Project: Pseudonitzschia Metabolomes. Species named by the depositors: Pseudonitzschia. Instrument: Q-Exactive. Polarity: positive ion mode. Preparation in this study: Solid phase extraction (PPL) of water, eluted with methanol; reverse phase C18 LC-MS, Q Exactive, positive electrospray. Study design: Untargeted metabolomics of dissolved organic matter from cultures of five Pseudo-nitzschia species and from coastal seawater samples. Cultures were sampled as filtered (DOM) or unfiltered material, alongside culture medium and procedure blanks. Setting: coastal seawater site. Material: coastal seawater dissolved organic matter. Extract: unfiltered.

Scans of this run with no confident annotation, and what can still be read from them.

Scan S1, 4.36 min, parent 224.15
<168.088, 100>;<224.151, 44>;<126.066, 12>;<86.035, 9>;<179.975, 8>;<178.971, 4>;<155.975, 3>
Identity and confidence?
Low-mass fragments fit 168.088 C6H10N5O+, 126.066 C5H8N3O+. No formula scored well. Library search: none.

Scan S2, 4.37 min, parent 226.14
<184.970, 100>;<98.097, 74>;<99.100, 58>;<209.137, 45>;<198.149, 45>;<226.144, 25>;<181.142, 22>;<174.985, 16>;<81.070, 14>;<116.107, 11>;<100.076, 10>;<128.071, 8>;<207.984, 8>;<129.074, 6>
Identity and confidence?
Low-mass fragments fit 116.107 C6H14NO+, 100.076 C5H10NO+, 98.097 C6H12N+. No formula scored well. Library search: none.

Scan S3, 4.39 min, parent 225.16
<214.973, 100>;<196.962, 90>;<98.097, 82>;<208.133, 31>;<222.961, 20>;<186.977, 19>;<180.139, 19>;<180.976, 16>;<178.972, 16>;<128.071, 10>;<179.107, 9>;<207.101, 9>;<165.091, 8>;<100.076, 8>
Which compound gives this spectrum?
Low-mass fragments fit 165.091 C10H13O2+, 128.071 C6H10NO2+, 100.076 C5H10NO+, 98.097 C6H12N+. No formula scored well. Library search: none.

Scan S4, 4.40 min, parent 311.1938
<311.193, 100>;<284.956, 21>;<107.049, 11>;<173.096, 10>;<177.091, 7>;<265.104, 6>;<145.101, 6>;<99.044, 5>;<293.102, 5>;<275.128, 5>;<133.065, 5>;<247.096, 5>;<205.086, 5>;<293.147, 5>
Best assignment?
Low-mass fragments fit 107.049 C7H7O+, 99.044 C5H7O2+. No formula scored well. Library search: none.

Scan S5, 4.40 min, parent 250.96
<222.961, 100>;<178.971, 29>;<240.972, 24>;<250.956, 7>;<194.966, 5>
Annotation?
Likely inorganic or metal-containing ion.

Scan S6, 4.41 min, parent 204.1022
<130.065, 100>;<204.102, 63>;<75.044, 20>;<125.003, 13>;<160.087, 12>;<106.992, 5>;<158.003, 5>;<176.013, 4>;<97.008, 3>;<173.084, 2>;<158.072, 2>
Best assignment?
Low-mass fragments fit 160.087 C9H10N3+, 130.065 C9H8N+. Possible markers: 130.065 (indole methylene). No formula scored well. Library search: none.

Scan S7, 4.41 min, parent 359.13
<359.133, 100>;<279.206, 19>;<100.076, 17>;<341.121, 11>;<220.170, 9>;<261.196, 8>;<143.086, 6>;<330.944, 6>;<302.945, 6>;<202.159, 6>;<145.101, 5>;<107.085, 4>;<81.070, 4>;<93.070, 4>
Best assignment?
Low-mass fragments fit 145.101 C11H13+, 143.086 C11H11+, 107.085 C8H11+, 100.076 C5H10NO+, 93.070 C7H9+, 81.070 C6H9+. No formula scored well. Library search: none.

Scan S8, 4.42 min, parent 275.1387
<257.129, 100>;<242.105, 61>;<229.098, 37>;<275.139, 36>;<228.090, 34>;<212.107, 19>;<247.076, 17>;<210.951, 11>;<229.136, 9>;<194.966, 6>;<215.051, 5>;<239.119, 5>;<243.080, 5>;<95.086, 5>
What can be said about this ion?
No formula scored well. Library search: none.
